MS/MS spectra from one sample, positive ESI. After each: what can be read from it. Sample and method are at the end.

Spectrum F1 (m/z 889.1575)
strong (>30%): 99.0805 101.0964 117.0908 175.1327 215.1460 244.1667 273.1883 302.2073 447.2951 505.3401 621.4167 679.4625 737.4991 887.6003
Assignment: Small ions: 117.0908 C6H13O2+, 101.0964 C6H13O+, 99.0805 C6H11O+. No confident formula. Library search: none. tR 9.4 min.

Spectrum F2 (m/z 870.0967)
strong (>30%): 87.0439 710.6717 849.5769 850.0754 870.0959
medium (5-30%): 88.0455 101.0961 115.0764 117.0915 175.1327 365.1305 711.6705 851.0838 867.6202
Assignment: Small ions: 101.0961 C6H13O+, 87.0439 C4H7O2+. No confident formula. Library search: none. tR 9.4 min.

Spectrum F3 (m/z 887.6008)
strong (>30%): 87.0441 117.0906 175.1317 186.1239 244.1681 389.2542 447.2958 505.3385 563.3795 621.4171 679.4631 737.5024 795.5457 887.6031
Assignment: Small ions: 117.0906 C6H13O2+, 87.0441 C4H7O2+. No confident formula. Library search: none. tR 9.4 min.

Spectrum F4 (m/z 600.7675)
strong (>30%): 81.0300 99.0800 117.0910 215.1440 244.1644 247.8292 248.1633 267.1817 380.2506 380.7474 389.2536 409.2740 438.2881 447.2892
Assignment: Small ions: 117.0910 C6H13O2+, 99.0800 C6H11O+. No confident formula. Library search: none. tR 9.4 min.

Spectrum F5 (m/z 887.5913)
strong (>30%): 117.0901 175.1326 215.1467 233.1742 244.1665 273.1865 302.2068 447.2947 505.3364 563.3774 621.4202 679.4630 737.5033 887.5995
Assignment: No confident formula. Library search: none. tR 9.4 min.

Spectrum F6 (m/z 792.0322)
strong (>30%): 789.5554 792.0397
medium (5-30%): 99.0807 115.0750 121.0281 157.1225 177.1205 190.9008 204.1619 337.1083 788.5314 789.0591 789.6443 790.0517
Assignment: Small ions: 115.0750 C6H11O2+. No confident formula. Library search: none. tR 9.4 min.

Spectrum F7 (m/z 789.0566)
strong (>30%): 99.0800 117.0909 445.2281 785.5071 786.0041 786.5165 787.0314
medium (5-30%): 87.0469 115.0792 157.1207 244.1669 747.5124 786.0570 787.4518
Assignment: Small ions: 117.0909 C6H13O2+, 99.0800 C6H11O+. No confident formula. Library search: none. tR 9.4 min.

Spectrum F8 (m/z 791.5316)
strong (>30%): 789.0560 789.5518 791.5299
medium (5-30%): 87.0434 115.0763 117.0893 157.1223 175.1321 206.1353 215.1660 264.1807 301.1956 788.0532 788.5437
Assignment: Small ions: 157.1223 C9H17O2+, 87.0434 C4H7O2+. No confident formula. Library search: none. tR 9.4 min.

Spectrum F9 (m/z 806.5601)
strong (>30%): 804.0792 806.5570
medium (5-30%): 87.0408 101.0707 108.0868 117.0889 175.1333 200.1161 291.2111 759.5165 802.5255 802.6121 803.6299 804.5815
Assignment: Small ions: 101.0707 C4H9N2O+. No confident formula. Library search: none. tR 9.4 min.

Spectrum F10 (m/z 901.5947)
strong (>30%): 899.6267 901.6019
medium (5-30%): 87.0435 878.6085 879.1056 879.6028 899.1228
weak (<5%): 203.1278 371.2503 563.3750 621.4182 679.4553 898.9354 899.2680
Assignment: Small ions: 87.0435 C4H7O2+. No confident formula. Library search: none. tR 9.5 min.

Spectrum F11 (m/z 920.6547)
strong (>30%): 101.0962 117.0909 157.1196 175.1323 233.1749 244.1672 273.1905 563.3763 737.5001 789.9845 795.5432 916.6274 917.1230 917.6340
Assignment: Small ions: 117.0909 C6H13O2+, 101.0962 C6H13O+. No confident formula. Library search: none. tR 9.5 min.

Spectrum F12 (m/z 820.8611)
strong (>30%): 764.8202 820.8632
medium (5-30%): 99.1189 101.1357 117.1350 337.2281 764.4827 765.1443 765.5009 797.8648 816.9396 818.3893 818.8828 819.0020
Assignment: No confident formula. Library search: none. tR 9.6 min.

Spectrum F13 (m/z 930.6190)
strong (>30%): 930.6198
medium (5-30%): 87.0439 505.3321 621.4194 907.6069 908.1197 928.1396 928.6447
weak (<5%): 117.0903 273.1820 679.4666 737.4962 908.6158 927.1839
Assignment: Small ions: 117.0903 C6H13O2+, 87.0439 C4H7O2+. No confident formula. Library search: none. tR 9.7 min.

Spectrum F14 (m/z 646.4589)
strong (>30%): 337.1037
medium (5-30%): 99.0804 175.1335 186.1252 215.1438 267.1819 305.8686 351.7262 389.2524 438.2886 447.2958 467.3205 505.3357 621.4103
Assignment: Small ions: 99.0804 C6H11O+. No confident formula. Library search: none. tR 9.7 min.

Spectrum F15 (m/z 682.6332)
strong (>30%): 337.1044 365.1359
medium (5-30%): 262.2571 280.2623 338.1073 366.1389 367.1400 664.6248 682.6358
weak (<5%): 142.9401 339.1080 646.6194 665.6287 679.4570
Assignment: Composition C42H84NO5+; not identified further. tR 9.7 min.

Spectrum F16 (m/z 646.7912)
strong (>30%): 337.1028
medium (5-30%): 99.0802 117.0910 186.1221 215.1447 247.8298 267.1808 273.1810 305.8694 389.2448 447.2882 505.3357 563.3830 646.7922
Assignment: Small ions: 117.0910 C6H13O2+, 99.0802 C6H11O+. No confident formula. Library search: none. tR 9.7 min.

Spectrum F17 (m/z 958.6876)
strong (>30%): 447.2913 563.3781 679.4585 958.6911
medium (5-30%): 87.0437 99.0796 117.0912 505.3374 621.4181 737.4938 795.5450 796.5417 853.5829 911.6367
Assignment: Small ions: 117.0912 C6H13O2+, 87.0437 C4H7O2+. No confident formula. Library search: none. tR 9.7 min.

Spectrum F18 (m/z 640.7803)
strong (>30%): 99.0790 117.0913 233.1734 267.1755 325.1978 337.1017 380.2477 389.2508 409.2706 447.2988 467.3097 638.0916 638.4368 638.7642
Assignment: No confident formula. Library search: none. tR 9.7 min.

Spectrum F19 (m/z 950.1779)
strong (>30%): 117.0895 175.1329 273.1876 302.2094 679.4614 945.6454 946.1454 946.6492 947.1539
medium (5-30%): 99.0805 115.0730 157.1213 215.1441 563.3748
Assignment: Small ions: 99.0805 C6H11O+. No confident formula. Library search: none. tR 9.7 min.

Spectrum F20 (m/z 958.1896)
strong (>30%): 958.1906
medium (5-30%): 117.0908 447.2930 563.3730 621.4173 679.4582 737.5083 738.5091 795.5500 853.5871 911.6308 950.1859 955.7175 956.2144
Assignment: Small ions: 117.0908 C6H13O2+. No confident formula. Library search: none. tR 9.7 min.

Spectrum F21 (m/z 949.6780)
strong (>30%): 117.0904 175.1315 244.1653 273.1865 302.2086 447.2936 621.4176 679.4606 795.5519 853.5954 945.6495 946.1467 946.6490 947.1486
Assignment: Small ions: 117.0904 C6H13O2+. No confident formula. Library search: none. tR 9.7 min.

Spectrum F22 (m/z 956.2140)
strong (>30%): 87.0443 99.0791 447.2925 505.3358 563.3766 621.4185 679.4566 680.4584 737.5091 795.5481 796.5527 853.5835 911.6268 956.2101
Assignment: Small ions: 87.0443 C4H7O2+. No confident formula. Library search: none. tR 9.8 min.

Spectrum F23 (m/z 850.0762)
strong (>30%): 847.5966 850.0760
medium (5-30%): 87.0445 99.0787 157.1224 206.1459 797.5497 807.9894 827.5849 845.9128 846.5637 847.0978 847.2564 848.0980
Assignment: Small ions: 157.1224 C9H17O2+. No confident formula. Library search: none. tR 9.8 min.

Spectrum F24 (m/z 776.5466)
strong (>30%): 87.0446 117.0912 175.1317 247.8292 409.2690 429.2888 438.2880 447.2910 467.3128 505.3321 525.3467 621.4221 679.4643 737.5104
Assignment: Small ions: 117.0912 C6H13O2+. No confident formula. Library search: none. tR 9.8 min.

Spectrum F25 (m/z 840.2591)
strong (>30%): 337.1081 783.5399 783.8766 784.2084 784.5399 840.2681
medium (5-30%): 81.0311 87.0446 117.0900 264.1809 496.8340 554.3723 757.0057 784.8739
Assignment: No confident formula. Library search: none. tR 9.8 min.

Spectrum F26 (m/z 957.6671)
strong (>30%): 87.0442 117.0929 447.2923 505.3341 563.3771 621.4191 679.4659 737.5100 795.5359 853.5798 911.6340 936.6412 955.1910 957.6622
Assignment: Small ions: 87.0442 C4H7O2+. No confident formula. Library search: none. tR 9.8 min.

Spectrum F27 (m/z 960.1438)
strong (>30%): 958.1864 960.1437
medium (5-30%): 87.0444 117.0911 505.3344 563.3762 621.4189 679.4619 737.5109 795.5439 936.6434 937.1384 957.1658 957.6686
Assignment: Small ions: 117.0911 C6H13O2+. No confident formula. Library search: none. tR 9.9 min.

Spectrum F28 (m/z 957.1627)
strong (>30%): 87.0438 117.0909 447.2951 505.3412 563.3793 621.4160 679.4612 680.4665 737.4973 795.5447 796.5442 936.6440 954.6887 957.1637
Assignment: Small ions: 117.0909 C6H13O2+, 87.0438 C4H7O2+. No confident formula. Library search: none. tR 9.9 min.

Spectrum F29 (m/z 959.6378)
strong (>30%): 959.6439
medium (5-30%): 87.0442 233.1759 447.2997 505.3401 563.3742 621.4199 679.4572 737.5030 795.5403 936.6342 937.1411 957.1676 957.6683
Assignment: Small ions: 87.0442 C4H7O2+. No confident formula. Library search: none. tR 9.9 min.

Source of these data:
Organism or sample type: Homo sapiens
Acquired on: maXis
Material: feces
Dataset: Danone fermentation study
MassIVE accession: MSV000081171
